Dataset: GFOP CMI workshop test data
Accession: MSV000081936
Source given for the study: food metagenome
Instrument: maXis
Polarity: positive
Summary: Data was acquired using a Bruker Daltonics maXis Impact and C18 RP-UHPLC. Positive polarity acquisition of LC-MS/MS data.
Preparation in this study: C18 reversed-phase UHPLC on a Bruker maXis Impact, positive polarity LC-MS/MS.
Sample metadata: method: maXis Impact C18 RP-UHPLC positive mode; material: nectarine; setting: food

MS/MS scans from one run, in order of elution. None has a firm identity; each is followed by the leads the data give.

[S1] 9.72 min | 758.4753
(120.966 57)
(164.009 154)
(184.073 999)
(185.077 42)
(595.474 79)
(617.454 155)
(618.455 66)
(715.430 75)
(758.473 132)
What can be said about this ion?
Best ion formula, uncertain: C41H70NNaO8P+. Class: Glycerophospholipids.
Annotated peaks: 758.473 = C41H70NNaO8P+ precursor; 715.430 = C39H65NaO8P+ (C2H5N lost); 595.474 = C39H63O4+; 164.009 = C2H8NNaO4P+

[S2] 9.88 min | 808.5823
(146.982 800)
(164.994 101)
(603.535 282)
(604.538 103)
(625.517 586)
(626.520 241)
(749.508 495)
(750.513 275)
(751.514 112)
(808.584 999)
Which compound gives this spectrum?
Ion formula C44H84NNaO8P+; adduct and structure open. Class: Glycerophospholipids.
Annotated peaks: 808.584 = C44H84NNaO8P+ precursor; 750.513 = C41H76NaO8P+•; 749.508 = C41H75NaO8P+ (C3H9N lost); 603.535 = C39H71O4+; 146.982 = C2H5NaO4P+

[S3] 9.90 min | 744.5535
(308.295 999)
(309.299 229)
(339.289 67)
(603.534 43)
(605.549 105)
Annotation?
Likely formula C41H78NO8P ([M+H]+, ion C41H79NO8P+). Class: Glycerophospholipids.
Annotated peaks: 605.549 = C39H73O4+; 603.534 = C39H71O4+; 339.289 = C21H39O3+; 308.295 = C20H38NO+
Structure candidates for C41H78NO8P [M+H]+, most likely first: LNAPE 18:1/N-18:1, CCCCCCCCC=CCCCCCCCC(=O)NCCOP(=O)(O)OCC(O)COC(=O)CCCCCCCC=CCCCCCCCC (30%); something else (70%)

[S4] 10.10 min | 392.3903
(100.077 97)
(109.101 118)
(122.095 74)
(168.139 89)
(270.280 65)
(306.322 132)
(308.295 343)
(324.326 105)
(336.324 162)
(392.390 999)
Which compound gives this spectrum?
Mass differences fit C5H8 to 324.326. By mass alone: 168.139 C10H18NO+, 109.101 C8H13+.

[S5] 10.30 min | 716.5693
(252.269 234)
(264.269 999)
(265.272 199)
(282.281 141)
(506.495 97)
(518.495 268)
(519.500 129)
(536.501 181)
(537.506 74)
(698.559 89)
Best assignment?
Tentatively the lipid HexCer 34:1;O3 (C40H77NO9, [M+H]+). This scan alone may not settle the call.
Annotated peaks: 536.501 = C34H66NO3+; 506.495 = C33H64NO2+; 264.269 = C18H34N+; 252.269 = C17H34N+

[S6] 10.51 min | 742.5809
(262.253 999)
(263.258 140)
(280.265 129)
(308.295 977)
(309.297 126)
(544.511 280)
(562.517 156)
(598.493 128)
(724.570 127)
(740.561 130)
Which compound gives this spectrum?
Tentatively the lipid HexCer 36:2;O3 (C42H79NO9, [M+H]+).
Annotated peaks: 724.570 = C42H78NO8+ (H2O lost); 598.493 = C39H66O4+•; 562.517 = C36H68NO3+; 308.295 = C20H38NO+; 262.253 = C18H32N+

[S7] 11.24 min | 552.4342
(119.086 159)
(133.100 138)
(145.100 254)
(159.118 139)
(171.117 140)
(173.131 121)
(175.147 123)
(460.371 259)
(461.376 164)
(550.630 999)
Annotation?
By mass alone: 173.131 C13H17+, 171.117 C13H15+, 145.100 C11H13+, 119.086 C9H11+.

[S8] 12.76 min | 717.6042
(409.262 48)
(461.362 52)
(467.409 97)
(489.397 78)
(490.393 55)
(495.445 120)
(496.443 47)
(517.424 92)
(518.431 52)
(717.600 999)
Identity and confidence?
Best ion formula, uncertain: C43H82NaO6+.
